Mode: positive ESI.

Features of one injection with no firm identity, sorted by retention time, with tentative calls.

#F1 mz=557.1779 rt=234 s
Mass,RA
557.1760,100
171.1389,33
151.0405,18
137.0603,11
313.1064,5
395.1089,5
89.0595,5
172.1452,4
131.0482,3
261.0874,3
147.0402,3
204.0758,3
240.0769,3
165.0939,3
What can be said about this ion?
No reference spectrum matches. No confident formula. Low-mass fragments fit 137.0603 C8H9O2+, 89.0595 C4H9O2+.

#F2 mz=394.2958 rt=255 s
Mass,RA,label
118.0505,100,C4H8NO3+
394.2951,44,C23H40NO4+ (precursor)
294.2454,17,
119.0534,12,
142.0869,8,C7H12NO2+
72.0454,8,C3H6NO+
334.2762,7,
137.0597,6,C8H9O2+
205.1235,6,C13H17O2+
95.0850,5,C7H11+
392.2537,5,
90.0567,5,
173.0961,5,C12H13O+
114.0571,5,
Annotation?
Tentative composition C23H40NO4+.

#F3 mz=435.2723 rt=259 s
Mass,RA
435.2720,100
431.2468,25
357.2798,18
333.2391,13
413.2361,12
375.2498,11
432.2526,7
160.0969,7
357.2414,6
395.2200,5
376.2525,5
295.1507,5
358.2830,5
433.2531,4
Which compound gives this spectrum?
Tentative composition C23H40NaO6+. A better scan would help confirm this.

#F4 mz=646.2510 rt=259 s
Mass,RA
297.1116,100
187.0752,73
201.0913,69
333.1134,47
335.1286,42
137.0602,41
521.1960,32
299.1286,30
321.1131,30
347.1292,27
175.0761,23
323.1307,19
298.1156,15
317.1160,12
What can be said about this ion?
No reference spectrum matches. No confident formula. Low-mass fragments fit 137.0602 C8H9O2+.

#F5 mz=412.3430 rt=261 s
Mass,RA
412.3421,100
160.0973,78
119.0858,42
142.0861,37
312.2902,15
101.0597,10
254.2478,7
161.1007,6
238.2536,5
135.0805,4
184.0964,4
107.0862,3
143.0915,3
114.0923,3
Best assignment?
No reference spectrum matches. Ranked ion formulas (unconfirmed): C24H46NO4+ (66% of fragment height). If right, neutral C24H45NO4, [M+H]+. Under C24H46NO4+: peaks explained: 312.2902 C19H38NO2+, 254.2478 C16H32NO+, 238.2536 C16H32N+, 184.0964 C9H14NO3+, 160.0973 C7H14NO3+, 142.0861 C7H12NO2+, 135.0805 C9H11O+, 119.0858 C9H11+, 107.0862 C8H11+, 101.0597 C5H9O2+.

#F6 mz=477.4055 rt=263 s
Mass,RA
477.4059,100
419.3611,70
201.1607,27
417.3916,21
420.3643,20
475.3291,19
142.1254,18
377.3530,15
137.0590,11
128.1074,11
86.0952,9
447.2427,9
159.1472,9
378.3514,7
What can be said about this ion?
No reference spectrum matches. No confident formula. Low-mass fragments fit 128.1074 C7H14NO+.

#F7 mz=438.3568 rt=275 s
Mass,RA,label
438.3587,100,C26H48NO4+ (precursor)
160.0968,58,C7H14NO3+
142.0853,39,
264.2680,34,C18H34N+
282.2812,17,
265.2706,8,
303.1193,8,
299.2579,7,C18H35O3+
101.0612,6,
161.0985,6,
436.2835,6,
338.3074,5,
268.2616,5,
143.0910,5,
What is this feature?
Tentative composition C26H48NO4+. A better scan would help confirm this.

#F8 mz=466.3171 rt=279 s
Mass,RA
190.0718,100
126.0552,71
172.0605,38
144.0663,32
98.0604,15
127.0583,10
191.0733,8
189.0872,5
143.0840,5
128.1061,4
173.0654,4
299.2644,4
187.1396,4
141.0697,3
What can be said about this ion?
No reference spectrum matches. Ranked ion formulas (unconfirmed): C26H44NO6+ (52% of fragment height). Under C26H44NO6+: assigned ions: 190.0718 C7H12NO5+, 172.0605 C7H10NO4+, 144.0663 C6H10NO3+, 126.0552 C6H8NO2+, 98.0604 C5H8NO+.

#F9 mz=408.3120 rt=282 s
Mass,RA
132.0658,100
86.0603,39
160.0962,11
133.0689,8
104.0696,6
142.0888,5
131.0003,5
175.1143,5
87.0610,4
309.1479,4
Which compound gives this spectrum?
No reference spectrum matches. Ranked ion formulas (unconfirmed): C24H42NO4+ (45% of fragment height). Low-mass fragments fit 132.0658 C5H10NO3+, 86.0603 C4H8NO+.

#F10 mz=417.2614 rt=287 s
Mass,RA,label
417.2610,100,C23H38NaO5+ (precursor)
315.2300,22,C19H32NaO2+
316.2326,9,
357.2428,6,C23H33O3+ loss of H5NaO2
349.2350,6,C19H34NaO4+ loss of C4H4O
165.0513,5,
95.0891,5,
273.2216,5,C19H29O+
399.2504,5,C23H36NaO4+ loss of H2O
Identity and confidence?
Tentative composition C23H38NaO5+. A better scan would help confirm this.

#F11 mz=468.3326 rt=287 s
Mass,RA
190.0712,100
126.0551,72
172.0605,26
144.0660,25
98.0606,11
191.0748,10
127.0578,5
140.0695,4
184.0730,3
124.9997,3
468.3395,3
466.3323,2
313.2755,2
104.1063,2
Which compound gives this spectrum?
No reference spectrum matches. No confident formula. Low-mass fragments fit 172.0605 C7H10NO4+, 144.0660 C6H10NO3+, 126.0551 C6H8NO2+, 98.0606 C5H8NO+.

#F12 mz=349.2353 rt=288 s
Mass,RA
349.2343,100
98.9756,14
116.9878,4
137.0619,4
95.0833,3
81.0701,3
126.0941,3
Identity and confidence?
Ion formula C19H34NaO4+; adduct and structure open. Another ion of the same compound would help confirm this.

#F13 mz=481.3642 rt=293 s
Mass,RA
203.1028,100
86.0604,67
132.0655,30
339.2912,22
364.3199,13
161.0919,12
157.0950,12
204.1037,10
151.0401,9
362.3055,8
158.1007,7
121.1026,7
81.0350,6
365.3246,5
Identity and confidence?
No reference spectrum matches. Ranked ion formulas (unconfirmed): C27H49N2O5+ (46% of fragment height). Low-mass fragments fit 161.0919 C6H13N2O3+, 132.0655 C5H10NO3+, 86.0604 C4H8NO+.

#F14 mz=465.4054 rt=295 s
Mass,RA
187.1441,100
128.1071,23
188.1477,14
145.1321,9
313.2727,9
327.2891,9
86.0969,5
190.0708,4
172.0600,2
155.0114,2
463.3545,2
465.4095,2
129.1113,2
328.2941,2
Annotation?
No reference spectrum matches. Ranked ion formulas (unconfirmed): C28H53N2O3+ (50% of fragment height). If right, neutral C28H52N2O3, [M+H]+. Under C28H53N2O3+: main product ions: 327.2891 C20H39O3+, 187.1441 C9H19N2O2+, 128.1071 C7H14NO+, 86.0969 C5H12N+.

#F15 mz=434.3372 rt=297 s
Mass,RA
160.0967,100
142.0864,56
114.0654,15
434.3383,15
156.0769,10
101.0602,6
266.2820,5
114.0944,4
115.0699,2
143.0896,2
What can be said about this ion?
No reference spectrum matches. Ranked ion formulas (unconfirmed): C25H44N3O3+ (58% of fragment height). Low-mass fragments fit 160.0967 C7H14NO3+, 156.0769 C6H10N3O2+, 142.0864 C7H12NO2+, 101.0602 C5H9O2+.

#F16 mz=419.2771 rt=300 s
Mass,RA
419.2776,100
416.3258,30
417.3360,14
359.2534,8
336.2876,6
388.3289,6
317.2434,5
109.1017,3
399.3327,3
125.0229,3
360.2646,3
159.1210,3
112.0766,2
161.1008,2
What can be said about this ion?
Ion formula C23H40NaO5+; adduct and structure open. A better scan would help confirm this.

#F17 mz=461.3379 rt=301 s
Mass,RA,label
461.3379,100,C27H45N2O4+ (precursor)
141.0658,52,C6H9N2O2+
417.2379,10,
176.9933,5,
142.0689,4,
418.2420,2,
95.0848,1,
95.0614,1,
81.0692,1,
Which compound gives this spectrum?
Ion formula C27H45N2O4+; adduct and structure open. A better scan would help confirm this.

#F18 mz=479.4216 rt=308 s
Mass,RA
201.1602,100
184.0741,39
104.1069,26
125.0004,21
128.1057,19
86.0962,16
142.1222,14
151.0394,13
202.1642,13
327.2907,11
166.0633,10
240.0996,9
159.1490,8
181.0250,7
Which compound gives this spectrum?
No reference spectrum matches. No confident formula. Low-mass fragments fit 159.1490 C8H19N2O+, 104.1069 C5H14NO+, 86.0962 C5H12N+.

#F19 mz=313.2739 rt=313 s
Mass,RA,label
95.0858,100,C7H11+
93.0701,67,C7H9+
81.0707,64,C6H9+
121.1012,64,C9H13+
105.0703,62,C8H9+
135.1172,60,C10H15+
107.0852,59,C8H11+
91.0542,58,C7H7+
109.1015,57,C8H13+
79.0538,56,C6H7+
147.1172,40,C11H15+
119.0863,39,C9H11+
133.1010,39,C10H13+
161.1336,24,C12H17+
What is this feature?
Ion C19H37O3+, likely [M+H]+ of C19H36O3; structure open.

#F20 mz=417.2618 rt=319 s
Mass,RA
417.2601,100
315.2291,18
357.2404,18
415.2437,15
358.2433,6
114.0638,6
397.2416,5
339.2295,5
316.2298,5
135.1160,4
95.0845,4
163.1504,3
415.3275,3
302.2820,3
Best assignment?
Ion formula C23H38NaO5+; adduct and structure open. A better scan would help confirm this.

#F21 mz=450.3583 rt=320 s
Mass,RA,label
174.1123,100,C8H16NO3+
128.1070,58,C7H14NO+
146.1171,16,C7H16NO2+
175.1154,9,
118.0498,7,C4H8NO3+
129.1094,7,
86.0989,4,
149.0959,3,
448.3519,3,
Annotation?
Tentative composition C27H48NO4+.

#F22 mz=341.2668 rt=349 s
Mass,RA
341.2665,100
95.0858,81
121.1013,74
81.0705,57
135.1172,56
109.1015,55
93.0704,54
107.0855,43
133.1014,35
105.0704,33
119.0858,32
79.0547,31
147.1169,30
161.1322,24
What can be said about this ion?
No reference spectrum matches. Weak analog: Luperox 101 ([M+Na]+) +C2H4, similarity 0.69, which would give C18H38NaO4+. Ranked ion formulas (unconfirmed): C18H38NaO4+ (92% of fragment height). Low-mass fragments fit 135.1172 C10H15+, 133.1014 C10H13+, 121.1013 C9H13+, 119.0858 C9H11+, 109.1015 C8H13+, 107.0855 C8H11+, 105.0704 C8H9+, 95.0858 C7H11+, 93.0704 C7H9+, 81.0705 C6H9+, 79.0547 C6H7+.

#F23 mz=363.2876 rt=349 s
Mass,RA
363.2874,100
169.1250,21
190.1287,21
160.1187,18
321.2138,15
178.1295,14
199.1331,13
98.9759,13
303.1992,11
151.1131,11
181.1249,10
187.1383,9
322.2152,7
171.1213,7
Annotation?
Ion formula C21H40NaO3+; adduct and structure open. Another ion of the same compound would help confirm this.

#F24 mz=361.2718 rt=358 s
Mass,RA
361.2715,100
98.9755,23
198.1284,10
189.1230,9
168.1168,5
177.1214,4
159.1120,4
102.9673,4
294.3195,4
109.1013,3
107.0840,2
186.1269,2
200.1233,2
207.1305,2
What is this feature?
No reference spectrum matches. No confident formula. Low-mass fragments fit 109.1013 C8H13+.

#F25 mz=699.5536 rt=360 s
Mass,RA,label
361.2715,100,C21H38NaO3+
362.2757,22,
358.2628,13,
358.7648,7,
198.1276,4,
363.2796,3,
Best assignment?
Tentative composition C42H76NaO6+.

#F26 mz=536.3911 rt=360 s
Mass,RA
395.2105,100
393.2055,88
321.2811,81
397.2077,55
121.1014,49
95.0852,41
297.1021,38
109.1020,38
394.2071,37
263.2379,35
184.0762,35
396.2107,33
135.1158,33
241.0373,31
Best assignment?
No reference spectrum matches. No confident formula. Low-mass fragments fit 121.1014 C9H13+, 95.0852 C7H11+.

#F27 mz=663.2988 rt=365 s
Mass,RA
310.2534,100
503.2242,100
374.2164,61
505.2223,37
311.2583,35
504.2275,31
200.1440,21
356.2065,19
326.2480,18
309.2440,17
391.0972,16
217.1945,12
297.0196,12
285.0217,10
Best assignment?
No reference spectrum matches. No confident formula.

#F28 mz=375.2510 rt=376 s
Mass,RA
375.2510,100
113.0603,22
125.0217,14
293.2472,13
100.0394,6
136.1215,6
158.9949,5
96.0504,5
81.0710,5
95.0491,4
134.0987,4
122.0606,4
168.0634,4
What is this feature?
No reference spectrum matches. No confident formula. Low-mass fragments fit 122.0606 C7H8NO+, 113.0603 C6H9O2+, 100.0394 C4H6NO2+, 95.0491 C6H7O+.

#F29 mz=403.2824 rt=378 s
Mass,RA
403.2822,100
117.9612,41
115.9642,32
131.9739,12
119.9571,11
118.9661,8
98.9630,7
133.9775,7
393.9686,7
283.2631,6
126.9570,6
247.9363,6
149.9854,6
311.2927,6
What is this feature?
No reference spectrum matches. No confident formula.
